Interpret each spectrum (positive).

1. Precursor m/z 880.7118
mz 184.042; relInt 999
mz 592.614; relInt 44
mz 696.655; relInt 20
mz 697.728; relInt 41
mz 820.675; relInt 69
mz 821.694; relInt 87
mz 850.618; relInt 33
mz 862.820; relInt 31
Tentative composition C52H99NO7P+. A better scan would help confirm this. Retention 24.3 min.

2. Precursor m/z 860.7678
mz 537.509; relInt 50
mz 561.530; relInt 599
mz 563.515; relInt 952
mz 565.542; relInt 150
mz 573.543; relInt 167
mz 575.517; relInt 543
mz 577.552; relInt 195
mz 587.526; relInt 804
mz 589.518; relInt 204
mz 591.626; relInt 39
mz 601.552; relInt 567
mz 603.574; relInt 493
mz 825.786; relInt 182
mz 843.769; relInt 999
Tentative composition C54H102NO6+. Retention 27.7 min.

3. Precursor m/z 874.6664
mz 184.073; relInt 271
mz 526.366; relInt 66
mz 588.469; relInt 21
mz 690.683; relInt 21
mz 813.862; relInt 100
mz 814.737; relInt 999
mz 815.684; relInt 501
Tentative composition C52H93NO7P+. A better scan would help confirm this. Retention 22.9 min.

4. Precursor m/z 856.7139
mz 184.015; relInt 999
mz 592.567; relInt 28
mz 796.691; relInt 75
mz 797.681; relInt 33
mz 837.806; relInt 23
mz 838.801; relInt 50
Tentative composition C50H99NO7P+. A better scan would help confirm this. Retention 24.8 min.

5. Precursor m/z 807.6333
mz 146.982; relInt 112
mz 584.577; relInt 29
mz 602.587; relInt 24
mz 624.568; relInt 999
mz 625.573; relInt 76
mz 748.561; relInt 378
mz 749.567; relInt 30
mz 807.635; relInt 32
Tentatively the lipid SM 40:2;O2 (C45H89N2O6P, [M+Na]+). Retention 22.3 min.
Peak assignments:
  807.635: precursor
  748.561: C42H80NNaO6P+ (loss of C3H9N)
  146.982: C2H5NaO4P+

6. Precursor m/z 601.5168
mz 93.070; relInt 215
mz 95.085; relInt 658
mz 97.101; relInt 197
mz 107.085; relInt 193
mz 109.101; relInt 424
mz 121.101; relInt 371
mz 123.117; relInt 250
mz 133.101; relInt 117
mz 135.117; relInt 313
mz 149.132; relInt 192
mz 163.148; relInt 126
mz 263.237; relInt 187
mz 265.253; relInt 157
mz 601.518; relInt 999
Likely formula C39H70O5 ([M+H-H2O]+, ion C39H69O4+). Retention 27.5 min.
Peak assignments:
  601.518: precursor
  265.253: C18H33O+
  263.237: C18H31O+
  163.148: C12H19+
  149.132: C11H17+
  135.117: C10H15+
  133.101: C10H13+
  123.117: C9H15+
  121.101: C9H13+
  109.101: C8H13+
  107.085: C8H11+
  97.101: C7H13+
  95.085: C7H11+
  93.070: C7H9+

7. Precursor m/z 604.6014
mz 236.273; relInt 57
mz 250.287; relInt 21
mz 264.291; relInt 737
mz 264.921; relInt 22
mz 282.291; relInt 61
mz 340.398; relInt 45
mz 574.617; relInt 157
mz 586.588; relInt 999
Tentative composition C40H78NO2+. A better scan would help confirm this. Retention 24.5 min.

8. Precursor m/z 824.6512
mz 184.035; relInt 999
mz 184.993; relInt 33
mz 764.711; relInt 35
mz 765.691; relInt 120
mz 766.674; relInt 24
Tentative composition C48H91NO7P+. A better scan would help confirm this. Much of the strong signal is not assigned to this ion. Retention 23.0 min.

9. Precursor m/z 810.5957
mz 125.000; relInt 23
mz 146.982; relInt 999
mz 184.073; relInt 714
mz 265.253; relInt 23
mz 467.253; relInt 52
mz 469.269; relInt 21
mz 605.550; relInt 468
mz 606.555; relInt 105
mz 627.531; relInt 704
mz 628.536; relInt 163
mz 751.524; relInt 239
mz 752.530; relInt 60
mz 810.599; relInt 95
Ion formula C44H86NNaO8P+; adduct and structure open. A better scan would help confirm this. Retention 22.0 min.
Peak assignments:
  810.599: precursor
  751.524: C41H77NaO8P+ (loss of C3H9N)
  605.550: C39H73O4+
  467.253: C23H41NaO6P+
  146.982: C2H5NaO4P+

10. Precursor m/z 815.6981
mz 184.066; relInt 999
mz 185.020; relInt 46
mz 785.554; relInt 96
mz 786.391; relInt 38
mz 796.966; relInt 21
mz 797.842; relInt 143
Tentative composition C47H96N2O6P+. Retention 23.8 min.

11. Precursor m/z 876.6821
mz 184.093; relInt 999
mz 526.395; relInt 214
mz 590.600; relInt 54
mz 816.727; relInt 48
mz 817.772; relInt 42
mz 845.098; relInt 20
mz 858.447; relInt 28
Tentative composition C52H95NO7P+. A better scan would help confirm this. Retention 23.8 min.

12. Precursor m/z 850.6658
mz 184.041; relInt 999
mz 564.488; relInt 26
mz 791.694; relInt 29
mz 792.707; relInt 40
Ion formula C50H93NO7P+; adduct and structure open. A better scan would help confirm this. Much of the strong signal is not assigned to this ion. Retention 22.9 min.

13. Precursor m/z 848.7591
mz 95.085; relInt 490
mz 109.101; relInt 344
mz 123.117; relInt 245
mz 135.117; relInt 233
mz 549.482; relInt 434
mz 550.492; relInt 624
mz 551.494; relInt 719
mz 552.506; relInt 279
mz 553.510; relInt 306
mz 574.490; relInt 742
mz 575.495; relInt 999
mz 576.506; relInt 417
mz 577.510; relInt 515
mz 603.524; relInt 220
Ion formula C53H100NO6+; adduct and structure open. The selected precursor is its M+2 isotope peak. Retention 27.4 min.

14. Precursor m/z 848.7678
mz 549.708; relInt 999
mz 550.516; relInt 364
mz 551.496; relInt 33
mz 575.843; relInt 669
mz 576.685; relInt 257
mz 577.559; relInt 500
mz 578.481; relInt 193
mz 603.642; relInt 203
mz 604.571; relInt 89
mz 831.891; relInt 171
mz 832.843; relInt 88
Tentative composition C53H102NO6+. A better scan would help confirm this. Retention 27.7 min.

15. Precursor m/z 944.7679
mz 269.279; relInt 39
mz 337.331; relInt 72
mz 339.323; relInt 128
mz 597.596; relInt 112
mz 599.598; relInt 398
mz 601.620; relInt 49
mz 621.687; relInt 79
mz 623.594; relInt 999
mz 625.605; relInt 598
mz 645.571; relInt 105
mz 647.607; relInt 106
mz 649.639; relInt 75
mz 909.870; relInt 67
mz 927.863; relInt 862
Tentative composition C61H102NO6+. A better scan would help confirm this. Retention 26.7 min.

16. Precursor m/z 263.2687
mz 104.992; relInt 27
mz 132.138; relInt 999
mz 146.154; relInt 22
Tentative composition C14H35N2O2+. Retention 25.2 min.
Peak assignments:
  132.138: C7H18NO+ (loss of C7H17NO)

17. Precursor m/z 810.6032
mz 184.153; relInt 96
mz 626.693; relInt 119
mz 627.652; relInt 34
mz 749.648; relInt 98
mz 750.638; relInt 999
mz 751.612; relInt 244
Tentative composition C46H85NO8P+. A better scan would help confirm this. Much of the strong signal is not assigned to this ion. Retention 21.0 min.

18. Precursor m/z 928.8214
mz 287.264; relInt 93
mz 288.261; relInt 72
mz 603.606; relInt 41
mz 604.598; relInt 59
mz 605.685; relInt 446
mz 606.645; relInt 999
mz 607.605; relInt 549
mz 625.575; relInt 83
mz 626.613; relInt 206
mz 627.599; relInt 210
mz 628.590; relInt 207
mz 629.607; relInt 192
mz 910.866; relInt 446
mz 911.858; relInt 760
Tentative composition C59H108NO6+. The selected precursor is its M+2 isotope peak. Retention 28.1 min.

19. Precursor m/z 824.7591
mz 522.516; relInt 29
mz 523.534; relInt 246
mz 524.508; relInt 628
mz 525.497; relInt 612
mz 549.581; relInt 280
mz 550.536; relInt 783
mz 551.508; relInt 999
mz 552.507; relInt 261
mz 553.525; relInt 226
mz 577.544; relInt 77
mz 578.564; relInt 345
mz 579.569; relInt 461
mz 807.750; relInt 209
Tentative composition C51H100NO6+. The selected precursor is its M+2 isotope peak. Retention 27.7 min.

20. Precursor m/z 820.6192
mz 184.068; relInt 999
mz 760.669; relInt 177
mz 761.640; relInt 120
Tentative composition C48H87NO7P+. Much of the strong signal is not assigned to this ion. Retention 21.3 min.

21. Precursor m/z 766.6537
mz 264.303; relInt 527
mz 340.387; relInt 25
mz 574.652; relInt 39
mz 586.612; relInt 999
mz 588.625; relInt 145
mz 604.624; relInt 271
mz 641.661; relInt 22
Ion formula C46H88NO7+; adduct and structure open. A better scan would help confirm this. Retention 23.6 min.

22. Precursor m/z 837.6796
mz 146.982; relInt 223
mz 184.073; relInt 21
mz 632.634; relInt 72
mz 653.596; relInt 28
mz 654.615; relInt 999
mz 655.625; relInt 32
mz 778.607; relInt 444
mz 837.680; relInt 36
Likely the lipid SM 42:1;O2 (C47H95N2O6P, [M+Na]+). Retention 23.6 min.
Peak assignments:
  837.680: precursor
  778.607: C44H86NNaO6P+ (loss of C3H9N)
  632.634: C42H82NO2+
  146.982: C2H5NaO4P+

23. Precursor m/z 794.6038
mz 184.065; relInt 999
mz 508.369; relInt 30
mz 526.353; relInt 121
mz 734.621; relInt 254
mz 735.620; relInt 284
Likely the lipid PC O-38:5 (C46H84NO7P, [M+H]+). Retention 21.6 min.

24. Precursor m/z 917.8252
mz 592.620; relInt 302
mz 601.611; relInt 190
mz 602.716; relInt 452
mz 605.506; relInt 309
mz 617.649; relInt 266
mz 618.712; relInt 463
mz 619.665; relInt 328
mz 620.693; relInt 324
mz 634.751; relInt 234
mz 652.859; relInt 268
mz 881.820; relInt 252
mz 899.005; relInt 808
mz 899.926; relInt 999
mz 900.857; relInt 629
Tentative composition C57H109N2O6+. This ion alone may not settle the call. Retention 28.2 min.

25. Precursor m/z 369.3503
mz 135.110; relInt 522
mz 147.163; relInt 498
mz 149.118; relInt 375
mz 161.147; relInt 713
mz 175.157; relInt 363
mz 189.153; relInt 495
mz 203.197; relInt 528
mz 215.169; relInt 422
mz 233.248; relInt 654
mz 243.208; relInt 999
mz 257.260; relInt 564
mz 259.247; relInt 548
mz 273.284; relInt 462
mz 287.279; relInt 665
Ion formula C27H45+; adduct and structure open. A better scan would help confirm this. Much of the strong signal is not assigned to this ion. Retention 28.3 min.

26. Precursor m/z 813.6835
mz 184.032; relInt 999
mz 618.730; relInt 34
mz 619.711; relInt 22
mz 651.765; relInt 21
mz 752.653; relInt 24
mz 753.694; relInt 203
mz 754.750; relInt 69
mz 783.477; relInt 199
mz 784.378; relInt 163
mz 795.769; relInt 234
Likely the lipid SM 42:2;O2 (C47H93N2O6P, [M+H]+). A better scan would help confirm this. Retention 23.8 min.

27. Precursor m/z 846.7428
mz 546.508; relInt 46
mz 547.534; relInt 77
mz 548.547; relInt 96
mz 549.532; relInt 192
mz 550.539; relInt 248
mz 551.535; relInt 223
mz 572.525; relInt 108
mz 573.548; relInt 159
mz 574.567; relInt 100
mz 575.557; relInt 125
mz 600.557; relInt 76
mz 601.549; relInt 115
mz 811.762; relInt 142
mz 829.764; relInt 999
Ion formula C53H98NO6+; adduct and structure open. The selected precursor is its M+2 isotope peak. Retention 26.9 min.

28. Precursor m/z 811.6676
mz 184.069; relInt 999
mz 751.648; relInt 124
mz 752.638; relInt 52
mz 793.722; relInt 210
Ion formula C47H92N2O6P+; adduct and structure open. Retention 22.5 min.

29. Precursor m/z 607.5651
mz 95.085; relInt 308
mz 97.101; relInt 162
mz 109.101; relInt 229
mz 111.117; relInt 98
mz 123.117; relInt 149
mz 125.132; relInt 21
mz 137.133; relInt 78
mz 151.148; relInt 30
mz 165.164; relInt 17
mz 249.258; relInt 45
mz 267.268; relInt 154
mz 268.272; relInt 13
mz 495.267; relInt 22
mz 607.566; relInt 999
Ion formula C39H75O4+; adduct and structure open. Retention 25.1 min.
Peak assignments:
  607.566: precursor
  267.268: C18H35O+
  249.258: C18H33+
  165.164: C12H21+
  151.148: C11H19+
  137.133: C10H17+
  125.132: C9H17+
  123.117: C9H15+
  111.117: C8H15+
  109.101: C8H13+
  97.101: C7H13+
  95.085: C7H11+

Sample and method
Instrument: LTQ Velos ETD
Method: LC-MS/MS lipidomics positive mode
Run type: pooled QC
Data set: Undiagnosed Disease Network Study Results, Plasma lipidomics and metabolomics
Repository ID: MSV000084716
